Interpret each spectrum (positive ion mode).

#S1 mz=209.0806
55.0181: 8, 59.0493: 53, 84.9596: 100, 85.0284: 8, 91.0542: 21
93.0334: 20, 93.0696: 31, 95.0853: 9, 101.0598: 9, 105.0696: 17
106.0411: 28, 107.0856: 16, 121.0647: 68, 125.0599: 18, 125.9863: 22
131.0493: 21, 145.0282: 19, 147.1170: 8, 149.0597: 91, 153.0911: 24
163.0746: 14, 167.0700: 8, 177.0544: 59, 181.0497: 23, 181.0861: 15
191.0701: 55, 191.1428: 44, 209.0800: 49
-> Ion formula C11H13O4+; adduct and structure open. RT = 8.6 min.
Annotated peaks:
- 209.0800 C11H13O4+ precursor
- 191.0701 C11H11O3+ (loss of H2O)
- 181.0861 C10H13O3+ (loss of CO)
- 181.0497 C9H9O4+ (loss of C2H4)
- 177.0544 C10H9O3+ (loss of CH4O)
- 167.0700 C9H11O3+ (loss of C2H2O)
- 163.0746 C10H11O2+ (loss of CH2O2)
- 153.0911 C9H13O2+ (loss of C2O2)
- 149.0597 C9H9O2+ (loss of C2H4O2)
- 145.0282 C9H5O2+ (loss of C2H8O2)
- 131.0493 C9H7O+ (loss of C2H6O3)
- 125.0599 C7H9O2+ (loss of C4H4O2)
- 121.0647 C8H9O+ (loss of C3H4O3)
- 107.0856 C8H11+
- 106.0411 C7H6O+•
- 105.0696 C8H9+
- 101.0598 C5H9O2+
- 95.0853 C7H11+
- 93.0696 C7H9+
- 93.0334 C6H5O+
- 91.0542 C7H7+
- 85.0284 C4H5O2+
- 59.0493 C3H7O+
- 55.0181 C3H3O+
Possible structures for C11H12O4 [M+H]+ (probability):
- Sinapaldehyde, COc1cc(C=CC=O)cc(OC)c1O 0.19
- Methyl ferulate, COC(=O)C=Cc1ccc(O)c(OC)c1 0.06
- none of these 0.75

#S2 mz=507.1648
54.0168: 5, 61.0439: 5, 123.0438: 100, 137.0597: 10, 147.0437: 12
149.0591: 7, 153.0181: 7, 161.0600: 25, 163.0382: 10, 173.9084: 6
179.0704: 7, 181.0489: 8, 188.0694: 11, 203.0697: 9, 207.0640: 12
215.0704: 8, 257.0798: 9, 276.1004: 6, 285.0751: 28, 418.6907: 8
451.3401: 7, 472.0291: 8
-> Formula candidates: C28H27O9+ (score 0.48, explains 80%). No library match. RT = 8.6 min

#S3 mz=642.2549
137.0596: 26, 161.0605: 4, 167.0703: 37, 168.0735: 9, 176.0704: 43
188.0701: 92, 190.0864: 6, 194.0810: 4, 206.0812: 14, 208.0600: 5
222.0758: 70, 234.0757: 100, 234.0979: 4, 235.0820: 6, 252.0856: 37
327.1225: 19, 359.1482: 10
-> Formula candidates: C33H40NO12+ (score 0.33, explains 92%). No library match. RT = 8.6 min

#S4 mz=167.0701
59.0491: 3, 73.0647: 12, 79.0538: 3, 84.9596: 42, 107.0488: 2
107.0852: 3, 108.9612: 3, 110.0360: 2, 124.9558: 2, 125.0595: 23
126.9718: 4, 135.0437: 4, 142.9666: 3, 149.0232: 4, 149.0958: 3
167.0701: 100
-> Ion C9H11O3+, likely [M+H]+ of C9H10O3; structure open. RT = 8.6 min

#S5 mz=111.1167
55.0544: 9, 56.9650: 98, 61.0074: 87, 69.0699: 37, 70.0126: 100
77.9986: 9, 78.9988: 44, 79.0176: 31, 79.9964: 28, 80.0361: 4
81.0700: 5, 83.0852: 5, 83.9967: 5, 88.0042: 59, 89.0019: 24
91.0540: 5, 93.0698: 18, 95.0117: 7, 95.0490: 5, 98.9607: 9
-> Tentative composition C8H15+. May be an in-source fragment. Some main peaks are unassigned, so the spectrum may be mixed. RT = 8.7 min

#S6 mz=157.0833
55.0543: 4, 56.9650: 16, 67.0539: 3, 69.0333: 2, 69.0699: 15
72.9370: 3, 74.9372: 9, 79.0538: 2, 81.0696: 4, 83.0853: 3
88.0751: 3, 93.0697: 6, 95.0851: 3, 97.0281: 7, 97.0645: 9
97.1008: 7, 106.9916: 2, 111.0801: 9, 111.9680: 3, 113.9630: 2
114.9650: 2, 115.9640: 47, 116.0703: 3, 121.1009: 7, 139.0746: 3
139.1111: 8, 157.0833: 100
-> Tentative composition C6H14NaO3+. This scan alone may not settle the call. RT = 8.7 min

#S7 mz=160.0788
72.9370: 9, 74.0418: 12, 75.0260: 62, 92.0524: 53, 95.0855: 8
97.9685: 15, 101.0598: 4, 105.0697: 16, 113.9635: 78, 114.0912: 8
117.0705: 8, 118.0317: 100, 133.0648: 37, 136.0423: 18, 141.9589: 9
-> Losses from the precursor: C3H6 to 118.0317. By mass alone: 95.0855 C7H11+. No confident formula. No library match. RT = 8.7 min

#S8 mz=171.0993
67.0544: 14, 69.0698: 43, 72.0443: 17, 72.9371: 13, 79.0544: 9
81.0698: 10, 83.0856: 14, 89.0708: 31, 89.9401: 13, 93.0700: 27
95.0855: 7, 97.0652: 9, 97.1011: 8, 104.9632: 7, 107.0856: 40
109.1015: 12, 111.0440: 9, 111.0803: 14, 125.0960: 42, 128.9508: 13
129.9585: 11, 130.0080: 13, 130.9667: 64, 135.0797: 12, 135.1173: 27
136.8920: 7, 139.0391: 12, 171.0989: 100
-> By mass alone: 111.0440 C6H7O2+, 97.0652 C6H9O+. No confident formula. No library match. RT = 8.7 min

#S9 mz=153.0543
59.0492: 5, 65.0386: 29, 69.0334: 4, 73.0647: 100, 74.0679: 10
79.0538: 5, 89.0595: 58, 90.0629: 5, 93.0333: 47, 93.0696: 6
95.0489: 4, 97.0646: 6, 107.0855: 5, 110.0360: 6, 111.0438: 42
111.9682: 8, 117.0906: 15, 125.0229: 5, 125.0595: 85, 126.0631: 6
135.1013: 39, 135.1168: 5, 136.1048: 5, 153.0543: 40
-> Ion formula C8H9O3+; adduct and structure open. RT = 8.7 min

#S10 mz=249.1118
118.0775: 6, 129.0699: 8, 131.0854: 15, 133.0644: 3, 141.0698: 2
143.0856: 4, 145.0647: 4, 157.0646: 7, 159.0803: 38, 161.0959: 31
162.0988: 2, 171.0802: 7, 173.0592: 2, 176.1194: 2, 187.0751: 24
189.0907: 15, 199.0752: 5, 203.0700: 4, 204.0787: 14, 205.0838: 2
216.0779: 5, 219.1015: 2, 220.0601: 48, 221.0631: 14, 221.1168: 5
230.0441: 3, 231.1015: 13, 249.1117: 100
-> Ion formula C14H17O4+; adduct and structure open. RT = 8.7 min.
Annotated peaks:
- 249.1117 C14H17O4+ precursor
- 231.1015 C14H15O3+ (loss of H2O)
- 221.1168 C13H17O3+ (loss of CO)
- 219.1015 C13H15O3+ (loss of CH2O)
- 216.0779 C13H12O3+•
- 204.0787 C12H12O3+•
- 203.0700 C12H11O3+ (loss of C2H6O)
- 199.0752 C13H11O2+ (loss of CH6O2)
- 189.0907 C12H13O2+ (loss of C2H4O2)
- 187.0751 C12H11O2+ (loss of C2H6O2)
- 173.0592 C11H9O2+ (loss of C3H8O2)
- 171.0802 C12H11O+ (loss of C2H6O3)
- 161.0959 C11H13O+ (loss of C3H4O3)
- 159.0803 C11H11O+ (loss of C3H6O3)
- 157.0646 C11H9O+ (loss of C3H8O3)
- 145.0647 C10H9O+
- 143.0856 C11H11+
- 141.0698 C11H9+
- 133.0644 C9H9O+
- 131.0854 C10H11+
- 129.0699 C10H9+
- 118.0775 C9H10+•

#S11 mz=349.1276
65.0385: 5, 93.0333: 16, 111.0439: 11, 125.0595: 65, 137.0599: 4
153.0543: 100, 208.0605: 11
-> Ion C18H21O7+, likely [M+H]+ of C18H20O7; structure open. RT = 8.7 min.
Annotated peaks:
- 153.0543 C8H9O3+
- 137.0599 C8H9O2+
- 125.0595 C7H9O2+
- 111.0439 C6H7O2+
- 93.0333 C6H5O+
- 65.0385 C5H5+
Possible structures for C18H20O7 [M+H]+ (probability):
- COc1cc(C(O)C(CO)Oc2ccc(C=O)cc2OC)ccc1O 0.17
- COc1cc(C2Oc3cc(CO)cc(OC)c3OC2CO)ccc1O 0.05
- none of these 0.78

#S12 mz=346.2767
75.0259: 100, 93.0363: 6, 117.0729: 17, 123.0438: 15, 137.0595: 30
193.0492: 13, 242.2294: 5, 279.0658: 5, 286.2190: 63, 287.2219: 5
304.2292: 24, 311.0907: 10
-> Losses from the precursor: C3H6 to 304.2292. Formula candidates: C19H40NO2S+ (score 0.26, explains 65%). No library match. RT = 8.7 min

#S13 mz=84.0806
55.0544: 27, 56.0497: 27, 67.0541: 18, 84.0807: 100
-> Ion C5H10N+, likely [M+H]+ of C5H9N; structure open. RT = 8.7 min.
Annotated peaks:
- 84.0807 C5H10N+ precursor
- 67.0541 C5H7+ (loss of NH3)
- 56.0497 C3H6N+ (loss of C2H4)
- 55.0544 C4H7+ (loss of CH3N)
Possible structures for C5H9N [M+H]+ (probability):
- 1,2,3,6-Tetrahydropyridine, C1=CCNCC1 0.14
- 2-methyl-1-pyrroline, CC1=NCCC1 0.03
- none of these 0.83

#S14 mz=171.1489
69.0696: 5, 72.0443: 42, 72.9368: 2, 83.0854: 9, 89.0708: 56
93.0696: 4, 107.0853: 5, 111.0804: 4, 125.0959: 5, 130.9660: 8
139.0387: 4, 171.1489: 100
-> Tentatively 3-Cyclohexyl-1,1-dimethylurea, CN(C)C(=O)NC1CCCCC1 or a related isomer (C9H18N2O, [M+H]+). RT = 8.7 min.
Annotated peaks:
- 171.1489 C9H19N2O+ precursor
- 125.0959 C8H13O+ (loss of CH6N2)
- 111.0804 C7H11O+ (loss of C2H8N2)
- 107.0853 C8H11+ (loss of CH8N2O)
- 93.0696 C7H9+ (loss of C2H10N2O)
- 89.0708 C3H9N2O+ (loss of C6H10)
- 83.0854 C6H11+ (loss of C3H8N2O)
- 72.0443 C3H6NO+ (loss of C6H13N)
- 69.0696 C5H9+
Possible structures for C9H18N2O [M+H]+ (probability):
- 3-Cyclohexyl-1,1-dimethylurea, CN(C)C(=O)NC1CCCCC1 0.32
- none of these 0.68

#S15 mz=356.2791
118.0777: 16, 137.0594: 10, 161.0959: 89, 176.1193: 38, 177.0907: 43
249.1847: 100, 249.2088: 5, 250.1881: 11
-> Tentative composition C20H38NO4+. RT = 8.7 min.
Annotated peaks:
- 177.0907 C11H13O2+
- 176.1193 C12H16O+•
- 161.0959 C11H13O+
- 137.0594 C8H9O2+
- 118.0777 C9H10+•

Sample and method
Organisms in the study include: Bacteria, Fungi
Instrument: Q Exactive Plus
Study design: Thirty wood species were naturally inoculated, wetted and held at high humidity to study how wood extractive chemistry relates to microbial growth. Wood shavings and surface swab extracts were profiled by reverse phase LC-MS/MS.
Method: reverse phase LC-MS/MS, Q Exactive Plus
Extract: 50% methanol soak
Material: wood shavings extract
Data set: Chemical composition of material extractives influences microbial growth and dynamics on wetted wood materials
Keywords: metabolomics, built environment, wood
